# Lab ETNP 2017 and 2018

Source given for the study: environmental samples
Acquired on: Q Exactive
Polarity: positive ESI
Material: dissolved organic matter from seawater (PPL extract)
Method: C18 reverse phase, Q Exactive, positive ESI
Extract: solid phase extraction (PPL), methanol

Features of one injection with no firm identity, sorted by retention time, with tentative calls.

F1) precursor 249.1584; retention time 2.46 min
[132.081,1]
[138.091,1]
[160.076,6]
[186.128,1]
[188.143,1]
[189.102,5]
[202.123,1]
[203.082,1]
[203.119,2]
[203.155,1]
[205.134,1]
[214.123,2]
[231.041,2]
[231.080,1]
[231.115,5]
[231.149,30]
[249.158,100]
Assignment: Tentative composition C12H22N2NaO2+. This ion alone may not settle the call.

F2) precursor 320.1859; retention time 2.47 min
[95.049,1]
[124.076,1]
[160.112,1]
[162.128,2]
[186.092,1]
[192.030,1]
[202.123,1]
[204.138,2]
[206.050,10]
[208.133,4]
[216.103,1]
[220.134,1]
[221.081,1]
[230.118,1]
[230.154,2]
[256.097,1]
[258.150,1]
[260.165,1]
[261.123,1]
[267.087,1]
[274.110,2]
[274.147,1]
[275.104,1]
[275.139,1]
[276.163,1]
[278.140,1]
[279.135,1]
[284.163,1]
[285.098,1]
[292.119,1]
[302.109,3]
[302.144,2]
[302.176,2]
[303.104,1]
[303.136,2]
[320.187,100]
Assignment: The ion is C18H26NO4+. A better scan would help confirm this.

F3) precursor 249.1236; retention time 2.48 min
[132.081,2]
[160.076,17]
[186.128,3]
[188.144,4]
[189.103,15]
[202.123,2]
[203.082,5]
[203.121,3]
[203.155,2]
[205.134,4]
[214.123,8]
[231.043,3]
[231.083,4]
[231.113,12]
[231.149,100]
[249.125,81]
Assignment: The ion is C13H17N2O3+.

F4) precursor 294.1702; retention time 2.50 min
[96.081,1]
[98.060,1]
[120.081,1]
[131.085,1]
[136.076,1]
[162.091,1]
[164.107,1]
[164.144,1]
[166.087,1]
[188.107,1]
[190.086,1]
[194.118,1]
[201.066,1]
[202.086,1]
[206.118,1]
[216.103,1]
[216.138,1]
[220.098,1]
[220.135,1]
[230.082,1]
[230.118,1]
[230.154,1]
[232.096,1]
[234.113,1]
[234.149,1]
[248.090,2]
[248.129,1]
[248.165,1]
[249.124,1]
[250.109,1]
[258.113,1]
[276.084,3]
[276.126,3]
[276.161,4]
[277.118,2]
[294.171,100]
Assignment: Tentative composition C16H24NO4+.

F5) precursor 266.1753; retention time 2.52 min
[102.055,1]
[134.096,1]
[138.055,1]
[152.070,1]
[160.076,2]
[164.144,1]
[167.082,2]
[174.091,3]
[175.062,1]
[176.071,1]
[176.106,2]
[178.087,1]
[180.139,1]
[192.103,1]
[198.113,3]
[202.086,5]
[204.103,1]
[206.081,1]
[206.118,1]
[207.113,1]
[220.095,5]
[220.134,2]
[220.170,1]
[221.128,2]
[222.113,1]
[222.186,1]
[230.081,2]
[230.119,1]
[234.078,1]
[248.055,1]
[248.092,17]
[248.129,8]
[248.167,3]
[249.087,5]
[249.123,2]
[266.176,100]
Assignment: The ion is C15H24NO3+.

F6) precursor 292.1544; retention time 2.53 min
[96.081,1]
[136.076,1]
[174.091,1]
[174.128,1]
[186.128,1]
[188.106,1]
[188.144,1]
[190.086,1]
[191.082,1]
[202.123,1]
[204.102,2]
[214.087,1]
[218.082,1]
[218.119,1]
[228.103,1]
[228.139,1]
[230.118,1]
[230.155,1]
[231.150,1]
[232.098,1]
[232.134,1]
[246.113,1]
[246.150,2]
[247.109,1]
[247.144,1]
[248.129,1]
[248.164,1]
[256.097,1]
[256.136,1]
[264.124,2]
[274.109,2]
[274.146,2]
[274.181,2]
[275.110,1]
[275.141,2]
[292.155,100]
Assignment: C16H22NO4+; most likely C16H21NO4 as [M+H]+. No structure assigned. Estimated probability 0.82.
Chance of each structure for C16H21NO4 [M+H]+: 4-cyano-4-(3,4-dimethoxyphenyl)-5-methylhexanoic acid, COc1ccc(C(C#N)(CCC(=O)O)C(C)C)cc1OC 18%; CCOC(=O)CCC1=NCCc2cc(OC)c(OC)cc21 4%; other 78%
Peaks: m/z 96.081 C6H10N+; m/z 136.076 C8H10NO+; m/z 174.091 C11H12NO+; m/z 174.128 C12H16N+; m/z 186.128 C13H16N+; m/z 188.106 C12H14NO+; m/z 188.144 C13H18N+; m/z 190.086 C11H12NO2+; m/z 202.123 C13H16NO+ loss of C3H6O3; m/z 204.102 C12H14NO2+ loss of C4H8O2; m/z 214.087 C13H12NO2+ loss of C3H10O2; m/z 218.082 C12H12NO3+ loss of C4H10O; m/z 228.103 C14H14NO2+ loss of C2H8O2; m/z 228.139 C15H18NO+ loss of CH2O2 + H2O; m/z 230.118 C14H16NO2+ loss of C2H6O2; m/z 230.155 C15H20NO+ loss of CH2O3; m/z 232.098 C13H14NO3+ loss of C3H8O; m/z 232.134 C14H18NO2+ loss of C2H4O2; m/z 246.113 C14H16NO3+ loss of C2H6O; m/z 248.129 C14H18NO3+ loss of C2H4O; m/z 248.164 C15H22NO2+ loss of CO2; m/z 264.124 C14H18NO4+ loss of C2H4; m/z 292.155 precursor

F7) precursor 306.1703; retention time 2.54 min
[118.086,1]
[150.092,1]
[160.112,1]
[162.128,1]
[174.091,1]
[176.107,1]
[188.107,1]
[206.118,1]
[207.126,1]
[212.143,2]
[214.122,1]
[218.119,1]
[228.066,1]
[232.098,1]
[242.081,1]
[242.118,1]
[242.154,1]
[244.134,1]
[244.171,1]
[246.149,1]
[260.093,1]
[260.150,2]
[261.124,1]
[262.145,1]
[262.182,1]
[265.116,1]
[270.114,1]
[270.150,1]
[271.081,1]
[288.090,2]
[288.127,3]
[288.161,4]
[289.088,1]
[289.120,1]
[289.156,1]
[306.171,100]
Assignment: The ion is C17H24NO4+. A better scan would help confirm this. Estimated probability 0.91.
Peaks: m/z 118.086 C5H12NO2+; m/z 150.092 C9H12NO+; m/z 160.112 C11H14N+; m/z 162.128 C11H16N+; m/z 174.091 C11H12NO+; m/z 176.107 C11H14NO+; m/z 188.107 C12H14NO+; m/z 206.118 C12H16NO2+; m/z 207.126 C12H17NO2+•; m/z 212.143 C15H18N+ loss of C2H6O4; m/z 214.122 C14H16NO+ loss of C3H8O3; m/z 218.119 C13H16NO2+ loss of C4H8O2; m/z 232.098 C13H14NO3+ loss of C4H10O; m/z 242.118 C15H16NO2+ loss of C2H8O2; m/z 242.154 C16H20NO+ loss of CH2O2 + H2O; m/z 244.134 C15H18NO2+ loss of C2H6O2; m/z 246.149 C15H20NO2+ loss of C2H4O2; m/z 262.145 C15H20NO3+ loss of C2H4O; m/z 270.150 C17H20NO2+ loss of 2 H2O; m/z 288.161 C17H22NO3+ loss of H2O; m/z 306.171 precursor

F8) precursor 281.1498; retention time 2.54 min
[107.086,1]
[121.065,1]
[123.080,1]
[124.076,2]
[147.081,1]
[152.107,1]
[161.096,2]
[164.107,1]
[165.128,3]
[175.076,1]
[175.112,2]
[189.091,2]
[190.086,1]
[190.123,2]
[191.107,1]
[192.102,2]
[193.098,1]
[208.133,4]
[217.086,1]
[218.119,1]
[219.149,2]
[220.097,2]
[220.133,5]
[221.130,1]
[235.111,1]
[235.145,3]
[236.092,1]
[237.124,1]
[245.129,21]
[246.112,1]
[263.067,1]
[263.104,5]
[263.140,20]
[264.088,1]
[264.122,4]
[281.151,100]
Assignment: The ion is C14H21N2O4+. A better scan would help confirm this. Estimated probability 0.90.
Peaks: m/z 107.086 C8H11+; m/z 121.065 C8H9O+; m/z 123.080 C8H11O+; m/z 124.076 C7H10NO+; m/z 147.081 C10H11O+; m/z 152.107 C9H14NO+; m/z 161.096 C11H13O+; m/z 164.107 C10H14NO+; m/z 165.128 C11H17O+; m/z 175.076 C11H11O2+; m/z 175.112 C12H15O+; m/z 189.091 C12H13O2+ loss of C2H8N2O2; m/z 190.086 C11H12NO2+ loss of C3H9NO2; m/z 190.123 C12H16NO+ loss of C2H5NO3; m/z 191.107 C12H15O2+ loss of C2H6N2O2; m/z 192.102 C11H14NO2+ loss of C3H7NO2; m/z 193.098 C10H13N2O2+ loss of C4H8O2; m/z 208.133 C12H18NO2+ loss of C2H3NO2; m/z 217.086 C13H13O3+ loss of CH8N2O; m/z 218.119 C13H16NO2+ loss of CH5NO2; m/z 219.149 C13H19N2O+ loss of CH2O3; m/z 220.097 C12H14NO3+ loss of C2H7NO; m/z 220.133 C13H18NO2+ loss of CH3NO2; m/z 235.145 C13H19N2O2+ loss of CH2O2; m/z 236.092 C12H14NO4+ loss of C2H7N; m/z 237.124 C12H17N2O3+ loss of C2H4O; m/z 245.129 C14H17N2O2+ loss of 2 H2O; m/z 263.140 C14H19N2O3+ loss of H2O; m/z 281.151 precursor

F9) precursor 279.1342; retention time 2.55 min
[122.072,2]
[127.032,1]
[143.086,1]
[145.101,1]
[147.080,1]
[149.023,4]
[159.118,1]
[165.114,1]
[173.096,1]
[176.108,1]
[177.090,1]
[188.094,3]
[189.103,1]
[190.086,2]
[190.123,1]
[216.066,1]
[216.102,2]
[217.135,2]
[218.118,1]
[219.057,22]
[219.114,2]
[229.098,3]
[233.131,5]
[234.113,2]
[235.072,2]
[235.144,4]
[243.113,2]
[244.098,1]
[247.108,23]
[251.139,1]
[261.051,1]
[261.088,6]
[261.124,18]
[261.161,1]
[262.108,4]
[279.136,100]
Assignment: The ion is C14H19N2O4+. A better scan would help confirm this. Estimated probability 0.93.
Peaks: m/z 143.086 C11H11+; m/z 145.101 C11H13+; m/z 147.080 C10H11O+; m/z 149.023 C8H5O3+; m/z 159.118 C12H15+; m/z 173.096 C12H13O+; m/z 176.108 C11H14NO+; m/z 177.090 C11H13O2+; m/z 188.094 C11H12N2O+•; m/z 189.103 C11H13N2O+ loss of C3H6O3; m/z 190.086 C11H12NO2+ loss of C3H7NO2; m/z 190.123 C12H16NO+ loss of C2H3NO3; m/z 216.066 C12H10NO3+ loss of C2H9NO; m/z 216.102 C13H14NO2+ loss of CH5NO2; m/z 218.118 C13H16NO2+ loss of CH3NO2; m/z 219.114 C12H15N2O2+ loss of C2H4O2; m/z 229.098 C13H13N2O2+ loss of CH6O2; m/z 234.113 C13H16NO3+ loss of CH3NO; m/z 235.072 C11H11N2O4+ loss of C3H8; m/z 235.144 C13H19N2O2+ loss of CO2; m/z 243.113 C14H15N2O2+ loss of 2 H2O; m/z 244.098 C14H14NO3+ loss of H2O + NH3; m/z 247.108 C13H15N2O3+ loss of CH4O; m/z 251.139 C13H19N2O3+ loss of CO; m/z 261.124 C14H17N2O3+ loss of H2O; m/z 262.108 C14H16NO4+ loss of NH3; m/z 279.136 precursor

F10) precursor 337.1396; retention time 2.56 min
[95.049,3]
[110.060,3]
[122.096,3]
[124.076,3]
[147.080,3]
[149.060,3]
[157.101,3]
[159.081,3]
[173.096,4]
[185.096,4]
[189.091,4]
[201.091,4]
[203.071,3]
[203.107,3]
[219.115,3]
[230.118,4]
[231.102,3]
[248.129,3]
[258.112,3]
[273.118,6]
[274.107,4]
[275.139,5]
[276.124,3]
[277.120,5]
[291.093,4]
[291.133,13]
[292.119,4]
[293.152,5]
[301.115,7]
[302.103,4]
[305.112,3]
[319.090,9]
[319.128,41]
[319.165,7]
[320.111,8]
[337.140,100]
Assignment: Tentative composition C16H21N2O6+.

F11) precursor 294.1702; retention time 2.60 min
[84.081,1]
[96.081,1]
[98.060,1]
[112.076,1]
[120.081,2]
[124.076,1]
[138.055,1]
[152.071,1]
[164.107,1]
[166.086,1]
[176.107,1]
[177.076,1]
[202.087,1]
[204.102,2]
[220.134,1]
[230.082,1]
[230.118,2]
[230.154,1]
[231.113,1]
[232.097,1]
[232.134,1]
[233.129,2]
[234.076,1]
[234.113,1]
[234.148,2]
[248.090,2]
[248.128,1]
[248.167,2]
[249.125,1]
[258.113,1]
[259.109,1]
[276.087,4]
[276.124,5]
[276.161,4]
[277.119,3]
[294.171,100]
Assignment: Tentative composition C16H24NO4+.

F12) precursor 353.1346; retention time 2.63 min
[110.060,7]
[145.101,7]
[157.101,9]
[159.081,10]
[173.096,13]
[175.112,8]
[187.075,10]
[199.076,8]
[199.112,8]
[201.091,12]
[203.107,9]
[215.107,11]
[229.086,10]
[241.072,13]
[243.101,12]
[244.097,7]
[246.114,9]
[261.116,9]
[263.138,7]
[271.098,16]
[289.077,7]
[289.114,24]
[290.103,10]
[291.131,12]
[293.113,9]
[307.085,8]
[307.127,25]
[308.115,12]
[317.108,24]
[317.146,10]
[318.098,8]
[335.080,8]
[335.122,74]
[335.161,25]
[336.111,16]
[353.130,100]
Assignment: Tentative composition C16H21N2O7+.

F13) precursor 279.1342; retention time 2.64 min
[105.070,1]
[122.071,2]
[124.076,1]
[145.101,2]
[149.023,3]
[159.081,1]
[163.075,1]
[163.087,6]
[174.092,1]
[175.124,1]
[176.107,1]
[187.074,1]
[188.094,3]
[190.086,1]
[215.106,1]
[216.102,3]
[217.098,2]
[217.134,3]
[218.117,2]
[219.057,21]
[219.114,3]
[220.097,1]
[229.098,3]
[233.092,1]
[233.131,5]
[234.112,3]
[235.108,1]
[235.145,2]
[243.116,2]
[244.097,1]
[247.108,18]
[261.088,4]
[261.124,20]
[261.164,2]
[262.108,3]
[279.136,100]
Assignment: The ion is C14H19N2O4+. Estimated probability 0.95.
Peaks: m/z 105.070 C8H9+; m/z 124.076 C7H10NO+; m/z 145.101 C11H13+; m/z 149.023 C8H5O3+; m/z 159.081 C11H11O+; m/z 163.075 C10H11O2+; m/z 163.087 C9H11N2O+; m/z 174.092 C11H12NO+; m/z 175.124 C11H15N2+; m/z 176.107 C11H14NO+; m/z 188.094 C11H12N2O+•; m/z 190.086 C11H12NO2+ loss of C3H7NO2; m/z 216.102 C13H14NO2+ loss of CH5NO2; m/z 217.098 C12H13N2O2+ loss of C2H6O2; m/z 217.134 C13H17N2O+ loss of CH2O3; m/z 218.117 C13H16NO2+ loss of CH3NO2; m/z 219.114 C12H15N2O2+ loss of C2H4O2; m/z 220.097 C12H14NO3+ loss of C2H5NO; m/z 229.098 C13H13N2O2+ loss of CH6O2; m/z 233.092 C12H13N2O3+ loss of C2H6O; m/z 234.112 C13H16NO3+ loss of CH3NO; m/z 235.108 C12H15N2O3+ loss of C2H4O; m/z 235.145 C13H19N2O2+ loss of CO2; m/z 244.097 C14H14NO3+ loss of H2O + NH3; m/z 247.108 C13H15N2O3+ loss of CH4O; m/z 261.124 C14H17N2O3+ loss of H2O; m/z 262.108 C14H16NO4+ loss of NH3; m/z 279.136 precursor

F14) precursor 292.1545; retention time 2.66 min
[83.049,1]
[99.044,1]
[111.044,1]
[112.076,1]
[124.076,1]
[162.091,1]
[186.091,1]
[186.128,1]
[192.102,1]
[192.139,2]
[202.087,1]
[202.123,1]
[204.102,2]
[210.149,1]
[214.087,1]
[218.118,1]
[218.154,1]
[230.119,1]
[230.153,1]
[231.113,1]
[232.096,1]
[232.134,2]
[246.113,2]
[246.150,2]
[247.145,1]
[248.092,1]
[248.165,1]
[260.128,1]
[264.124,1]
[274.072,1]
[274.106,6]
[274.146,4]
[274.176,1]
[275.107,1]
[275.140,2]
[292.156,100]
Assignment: Tentative composition C16H22NO4+. Estimated probability 0.86.
Chance of each structure for C16H21NO4 [M+H]+: 4-cyano-4-(3,4-dimethoxyphenyl)-5-methylhexanoic acid, COc1ccc(C(C#N)(CCC(=O)O)C(C)C)cc1OC 18%; CCN(CC)c1ccc2c(c1)OC(=O)C(CC(=O)O)C2C 6%; other 76%
Peaks: m/z 83.049 C5H7O+; m/z 99.044 C5H7O2+; m/z 111.044 C6H7O2+; m/z 112.076 C6H10NO+; m/z 124.076 C7H10NO+; m/z 162.091 C10H12NO+; m/z 186.091 C12H12NO+; m/z 186.128 C13H16N+; m/z 192.102 C11H14NO2+; m/z 192.139 C12H18NO+; m/z 202.087 C12H12NO2+ loss of C4H10O2; m/z 202.123 C13H16NO+ loss of C3H6O3; m/z 204.102 C12H14NO2+ loss of C4H8O2; m/z 210.149 C12H20NO2+ loss of C4H2O2; m/z 214.087 C13H12NO2+ loss of C3H10O2; m/z 218.118 C13H16NO2+ loss of C3H6O2; m/z 218.154 C14H20NO+ loss of C2H2O3; m/z 230.153 C15H20NO+ loss of CH2O3; m/z 232.096 C13H14NO3+ loss of C3H8O; m/z 232.134 C14H18NO2+ loss of C2H4O2; m/z 246.113 C14H16NO3+ loss of C2H6O; m/z 248.092 C13H14NO4+ loss of C3H8; m/z 248.165 C15H22NO2+ loss of CO2; m/z 260.128 C15H18NO3+ loss of CH4O; m/z 264.124 C14H18NO4+ loss of C2H4; m/z 292.156 precursor

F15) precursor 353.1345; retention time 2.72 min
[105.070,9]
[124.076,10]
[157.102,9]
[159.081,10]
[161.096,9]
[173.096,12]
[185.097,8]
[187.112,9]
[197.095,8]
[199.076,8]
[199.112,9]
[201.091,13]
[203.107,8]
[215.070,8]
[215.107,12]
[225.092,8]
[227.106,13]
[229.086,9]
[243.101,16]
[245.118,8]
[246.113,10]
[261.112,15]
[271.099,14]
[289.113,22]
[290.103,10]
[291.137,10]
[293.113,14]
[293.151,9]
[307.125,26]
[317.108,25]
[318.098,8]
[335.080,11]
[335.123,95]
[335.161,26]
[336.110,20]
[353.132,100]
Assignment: Mass differences fit C2H4O2 to 293.113. By mass alone: 157.102 C12H13+, 124.076 C7H10NO+, 105.070 C8H9+.

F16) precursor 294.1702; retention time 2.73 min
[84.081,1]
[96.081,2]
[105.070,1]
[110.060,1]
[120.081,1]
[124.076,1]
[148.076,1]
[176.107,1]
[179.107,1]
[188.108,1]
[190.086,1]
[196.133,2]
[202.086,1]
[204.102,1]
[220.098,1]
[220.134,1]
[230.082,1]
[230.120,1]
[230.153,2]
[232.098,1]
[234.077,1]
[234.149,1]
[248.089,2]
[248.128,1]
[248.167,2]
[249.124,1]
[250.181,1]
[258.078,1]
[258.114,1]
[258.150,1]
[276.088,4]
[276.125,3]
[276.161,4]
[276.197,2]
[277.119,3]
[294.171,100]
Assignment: Tentative composition C16H24NO4+.
